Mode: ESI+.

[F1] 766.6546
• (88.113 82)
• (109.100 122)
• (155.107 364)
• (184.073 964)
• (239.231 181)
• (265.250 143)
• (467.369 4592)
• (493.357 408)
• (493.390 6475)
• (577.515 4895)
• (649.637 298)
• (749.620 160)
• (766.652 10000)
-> Tentative composition C46H88NO7+. RT 507 s.
Fragment ions: m/z 766.652 precursor | m/z 577.515 C37H69O4+ | m/z 493.390 C30H53O5+ | m/z 184.073 C9H12O4+• | m/z 155.107 C9H15O2+

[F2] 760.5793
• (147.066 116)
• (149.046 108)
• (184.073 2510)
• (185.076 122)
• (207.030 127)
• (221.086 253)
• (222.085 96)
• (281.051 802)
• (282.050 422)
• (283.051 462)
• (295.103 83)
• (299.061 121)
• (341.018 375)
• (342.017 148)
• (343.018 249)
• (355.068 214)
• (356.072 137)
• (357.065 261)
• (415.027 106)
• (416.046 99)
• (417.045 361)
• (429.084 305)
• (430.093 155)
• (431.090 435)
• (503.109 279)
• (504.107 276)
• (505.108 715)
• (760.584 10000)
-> Tentative composition C42H83NO8P+. This scan alone may not settle the call. RT 519 s.

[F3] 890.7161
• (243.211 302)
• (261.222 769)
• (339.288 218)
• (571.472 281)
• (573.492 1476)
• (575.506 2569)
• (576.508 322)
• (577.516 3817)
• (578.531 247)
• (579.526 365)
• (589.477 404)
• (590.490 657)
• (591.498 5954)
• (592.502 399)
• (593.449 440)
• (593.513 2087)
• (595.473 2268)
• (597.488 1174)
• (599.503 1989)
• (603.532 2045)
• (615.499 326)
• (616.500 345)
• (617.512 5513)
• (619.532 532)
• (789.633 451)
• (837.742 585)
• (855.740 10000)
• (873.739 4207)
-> Composition C57H96NO6+; not identified further. RT 568 s.
Fragment ions: m/z 619.532 C39H71O5+ | m/z 617.512 C39H69O5+ | m/z 603.532 C39H71O4+ | m/z 599.503 C39H67O4+ | m/z 597.488 C39H65O4+ | m/z 595.473 C39H63O4+ | m/z 593.513 C37H69O5+ | m/z 591.498 C37H67O5+ | m/z 577.516 C37H69O4+ | m/z 261.222 C18H29O+

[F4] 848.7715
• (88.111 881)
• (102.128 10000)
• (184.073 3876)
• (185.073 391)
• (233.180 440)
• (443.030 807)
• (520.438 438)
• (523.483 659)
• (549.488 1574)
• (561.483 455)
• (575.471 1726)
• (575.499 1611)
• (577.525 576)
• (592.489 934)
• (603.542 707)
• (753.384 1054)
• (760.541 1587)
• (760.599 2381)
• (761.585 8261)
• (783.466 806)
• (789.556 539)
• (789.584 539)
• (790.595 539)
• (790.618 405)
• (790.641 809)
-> Small ions: 102.128 C6H16N+, 88.111 C5H14N+. RT 576 s.

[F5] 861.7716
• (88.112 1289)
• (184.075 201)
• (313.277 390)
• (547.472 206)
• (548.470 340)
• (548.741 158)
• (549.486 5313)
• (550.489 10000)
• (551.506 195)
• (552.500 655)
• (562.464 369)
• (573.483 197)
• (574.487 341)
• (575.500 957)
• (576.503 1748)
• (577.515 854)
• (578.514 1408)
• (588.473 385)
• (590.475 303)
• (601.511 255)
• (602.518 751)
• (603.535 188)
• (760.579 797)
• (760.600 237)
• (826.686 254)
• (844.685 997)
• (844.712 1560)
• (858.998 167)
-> Tentative composition C54H102NO6+. The selected precursor is its M+1 isotope peak. RT 581 s.

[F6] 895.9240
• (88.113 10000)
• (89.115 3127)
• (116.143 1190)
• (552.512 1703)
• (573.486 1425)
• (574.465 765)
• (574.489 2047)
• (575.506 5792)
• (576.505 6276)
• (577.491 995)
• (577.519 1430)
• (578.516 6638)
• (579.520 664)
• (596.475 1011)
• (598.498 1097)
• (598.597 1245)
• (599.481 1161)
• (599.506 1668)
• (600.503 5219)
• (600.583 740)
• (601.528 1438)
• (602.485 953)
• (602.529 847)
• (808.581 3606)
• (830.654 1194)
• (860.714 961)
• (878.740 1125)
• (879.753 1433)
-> Small ions: 116.143 C7H18N+, 88.113 C5H14N+. RT 619 s.

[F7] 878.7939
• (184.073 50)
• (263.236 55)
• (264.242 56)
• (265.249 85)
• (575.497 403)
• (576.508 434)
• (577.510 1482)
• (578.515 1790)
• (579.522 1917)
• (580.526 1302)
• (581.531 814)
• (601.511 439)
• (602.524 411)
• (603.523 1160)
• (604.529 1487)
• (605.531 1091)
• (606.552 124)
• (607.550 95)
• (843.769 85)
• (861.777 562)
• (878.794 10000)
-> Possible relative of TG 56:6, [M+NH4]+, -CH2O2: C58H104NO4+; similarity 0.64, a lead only. RT 624 s.

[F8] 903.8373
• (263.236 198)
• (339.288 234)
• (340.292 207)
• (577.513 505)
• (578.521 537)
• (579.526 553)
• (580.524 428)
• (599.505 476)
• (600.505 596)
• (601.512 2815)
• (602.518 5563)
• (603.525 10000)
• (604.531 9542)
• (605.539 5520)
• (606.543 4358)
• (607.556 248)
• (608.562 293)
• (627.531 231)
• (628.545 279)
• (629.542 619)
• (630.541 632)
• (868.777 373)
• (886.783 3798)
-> Tentative composition C58H111O6+. This ion alone may not settle the call. RT 629 s.

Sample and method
Method: positive mode
Run type: pooled QC
Data set: Metabolomics Workbench ST000669 - GNPS - Characterization of Retinal Exudates in Coats Disease - lipid profile
